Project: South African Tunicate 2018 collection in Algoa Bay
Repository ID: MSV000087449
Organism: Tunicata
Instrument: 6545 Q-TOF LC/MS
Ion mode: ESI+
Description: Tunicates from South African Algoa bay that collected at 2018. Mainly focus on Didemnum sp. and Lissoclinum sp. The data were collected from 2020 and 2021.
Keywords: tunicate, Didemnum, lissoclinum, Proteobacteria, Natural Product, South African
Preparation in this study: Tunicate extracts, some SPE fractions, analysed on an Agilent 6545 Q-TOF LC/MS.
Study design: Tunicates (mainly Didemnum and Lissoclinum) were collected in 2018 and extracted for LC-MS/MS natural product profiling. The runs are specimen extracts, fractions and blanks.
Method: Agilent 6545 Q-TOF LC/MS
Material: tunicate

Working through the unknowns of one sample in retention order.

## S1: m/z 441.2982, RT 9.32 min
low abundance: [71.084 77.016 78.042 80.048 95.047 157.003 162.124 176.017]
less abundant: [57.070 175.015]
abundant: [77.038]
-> Likely formula C26H42O4 ([M+Na]+, ion C26H42NaO4+). Another ion of the same compound would help confirm this.
Peaks: 95.047 = C4H8NaO+; 77.038 = C6H5+; 57.070 = C4H9+

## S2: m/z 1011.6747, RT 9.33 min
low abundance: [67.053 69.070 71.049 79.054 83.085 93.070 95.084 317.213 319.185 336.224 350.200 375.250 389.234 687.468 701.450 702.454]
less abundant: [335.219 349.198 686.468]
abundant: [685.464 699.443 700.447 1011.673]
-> Ion formula probably C57H96NaO13+.
Peaks: 1011.673 = C57H96NaO13+ precursor; 375.250 = C21H36NaO4+; 349.198 = C18H30NaO5+; 335.219 = C18H32NaO4+; 83.085 = C6H11+; 79.054 = C6H7+; 71.049 = C4H7O+; 69.070 = C5H9+

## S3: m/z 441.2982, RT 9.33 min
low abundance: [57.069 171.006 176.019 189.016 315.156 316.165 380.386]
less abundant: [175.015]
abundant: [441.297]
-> Tentatively Diisononyl phthalate, CC(C)CCCCCCOC(=O)c1ccccc1C(=O)OCCCCCCC(C)C or a related isomer (C26H42O4, [M+Na]+). Likely class: Benzene and substituted derivatives.
Chance of each structure for C26H42O4 [M+Na]+: Diisononyl phthalate, CC(C)CCCCCCOC(=O)c1ccccc1C(=O)OCCCCCCC(C)C 46%; Bis(3,5,5-trimethylhexyl) phthalate, CC(CCOC(=O)c1ccccc1C(=O)OCCC(C)CC(C)(C)C)CC(C)(C)C 15%; bis(2-ethylheptyl) benzene-1,2-dicarboxylate, CCCCCC(CC)COC(=O)c1ccccc1C(=O)OCC(CC)CCCCC 6%; bis(2,4-dimethylheptyl) benzene-1,2-dicarboxylate, CCCC(C)CC(C)COC(=O)c1ccccc1C(=O)OCC(C)CC(C)CCC 6%; Dinonyl phthalate, CCCCCCCCCOC(=O)c1ccccc1C(=O)OCCCCCCCCC 6%; something else 21%
Peaks: 441.297 = C26H42NaO4+ precursor; 315.156 = C17H24NaO4+; 189.016 = C8H6NaO4+; 57.069 = C4H9+
